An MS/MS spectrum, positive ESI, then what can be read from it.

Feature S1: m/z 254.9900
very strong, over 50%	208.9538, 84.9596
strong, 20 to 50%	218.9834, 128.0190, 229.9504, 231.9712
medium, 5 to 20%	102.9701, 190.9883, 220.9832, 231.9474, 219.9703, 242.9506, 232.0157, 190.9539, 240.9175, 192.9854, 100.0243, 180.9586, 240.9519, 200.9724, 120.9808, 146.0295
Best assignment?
Reads as inorganic or metal-containing ion. (p = 0.80). Eluted at 34 s.
